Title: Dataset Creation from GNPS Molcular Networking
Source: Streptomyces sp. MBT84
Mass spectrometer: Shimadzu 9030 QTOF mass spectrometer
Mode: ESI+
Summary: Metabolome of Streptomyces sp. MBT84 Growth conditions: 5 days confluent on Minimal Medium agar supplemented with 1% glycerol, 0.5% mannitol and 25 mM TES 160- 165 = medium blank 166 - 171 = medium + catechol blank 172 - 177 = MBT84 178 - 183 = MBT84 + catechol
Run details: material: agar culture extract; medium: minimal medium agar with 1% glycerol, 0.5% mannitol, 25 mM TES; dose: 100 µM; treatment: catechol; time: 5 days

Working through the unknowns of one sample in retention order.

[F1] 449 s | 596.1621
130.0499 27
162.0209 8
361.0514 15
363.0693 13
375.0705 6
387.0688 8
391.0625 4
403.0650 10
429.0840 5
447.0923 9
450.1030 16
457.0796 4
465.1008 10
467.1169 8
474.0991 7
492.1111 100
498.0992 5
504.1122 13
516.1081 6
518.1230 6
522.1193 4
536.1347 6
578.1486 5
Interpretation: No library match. No formula scored well. Neutral losses: C6H10O4 to 450.1030. By mass alone: 130.0499 C5H8NO3+.

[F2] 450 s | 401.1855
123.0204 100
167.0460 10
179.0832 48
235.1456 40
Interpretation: Reads as calcium adduct ion (CaC18H33O7+). Confidence 0.55.

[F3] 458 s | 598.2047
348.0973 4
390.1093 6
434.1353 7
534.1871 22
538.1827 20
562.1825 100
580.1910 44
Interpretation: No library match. No formula scored well. Neutral losses: 2 H2O to 562.1825, C2H4O2 to 538.1827, CH2O2 + H2O to 534.1871.

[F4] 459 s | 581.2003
111.0440 10 C6H7O2+
349.1069 5 C21H17O5+
373.1069 9 C23H17O5+
391.1172 9 C23H19O6+
417.1332 9 C25H21O6+
435.1440 9 C25H23O7+
501.1538 4 C29H25O8+ (loss of C2H8O3)
519.1641 6 C29H27O9+ (loss of C2H6O2)
521.1747 4
535.1873 7
539.1895 5 C29H31O10+ (loss of C2H2O)
545.1806 62 C31H29O9+ (loss of 2 H2O)
563.1899 100 C31H31O10+ (loss of H2O)
581.1961 35 C31H33O11+ precursor
Interpretation: Ion formula probably C31H33O11+. Confidence 0.61.

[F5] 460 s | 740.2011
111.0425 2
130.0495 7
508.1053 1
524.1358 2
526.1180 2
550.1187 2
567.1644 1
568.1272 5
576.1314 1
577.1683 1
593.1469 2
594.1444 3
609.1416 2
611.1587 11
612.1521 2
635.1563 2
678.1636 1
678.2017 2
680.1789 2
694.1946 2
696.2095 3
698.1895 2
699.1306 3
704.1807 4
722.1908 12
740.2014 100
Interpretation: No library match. Tentative formulas, best first: C36H38NO14S+ (score 0.18, explains 92%); C39H35ClN3O10+ (score 0.12, explains 95%). Neutral losses: H2O to 722.1908, 2 H2O to 704.1807, CO2 to 696.2095, C5H7NO3 to 611.1587. By mass alone: 130.0495 C5H8NO3+.

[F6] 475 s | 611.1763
321.0756 9 C19H13O5+
343.0950 7 C22H15O4+
349.0684 11
365.1027 11 C21H17O6+
367.0814 34 C20H15O7+
371.0917 13 C23H15O5+
389.1018 100 C23H17O6+
407.1143 27
415.1131 7
433.1244 16
433.1357 9
447.1100 5
451.1396 12 C25H23O8+
463.1333 5
489.1235 20
491.1354 6 C27H23O9+
505.1432 8
507.1276 26 C27H23O10+
507.1655 10 C28H27O9+
533.1465 31
551.1563 99 C29H27O11+ (loss of C2H4O2)
593.1588 9
611.1757 50 C31H31O13+ precursor
Interpretation: C31H31O13+; most likely C31H30O13 as [M+H]+. No structure assigned. Confidence 0.73.

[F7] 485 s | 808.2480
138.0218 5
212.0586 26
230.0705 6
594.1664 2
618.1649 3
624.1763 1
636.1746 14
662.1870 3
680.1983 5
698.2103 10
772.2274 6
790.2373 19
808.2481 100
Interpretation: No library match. No formula scored well. Neutral losses: H2O to 790.2373, 2 H2O to 772.2274, C6H10O4 to 662.1870.

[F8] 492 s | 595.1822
111.0436 6 C6H7O2+
359.0926 2 C22H15O5+
363.0883 4
381.0968 4 C21H17O7+
387.0836 3
387.1232 1 C24H19O5+
389.1010 1 C23H17O6+
393.1026 1 C15H21O12+
405.0974 13 C23H17O7+
407.1112 2 C23H19O7+
421.1270 1 C24H21O7+
423.1064 8 C23H19O8+
449.1252 6
467.1353 1 C25H23O9+
515.1351 2 C29H23O9+ (loss of C2H8O3)
531.1650 3 C30H27O9+ (loss of CH2O2 + H2O)
533.1491 3
535.1605 10 C29H27O10+ (loss of C2H4O2)
549.1765 12 C30H29O10+ (loss of CH2O2)
551.1536 2 C29H27O11+ (loss of C2H4O)
551.1911 2 C30H31O10+ (loss of CO2)
553.1708 1 C29H29O11+ (loss of C2H2O)
577.1710 19 C31H29O11+ (loss of H2O)
595.1813 100 C31H31O12+ precursor
Interpretation: C31H31O12+; most likely C31H30O12 as [M+H]+. No structure assigned. Confidence 0.87.
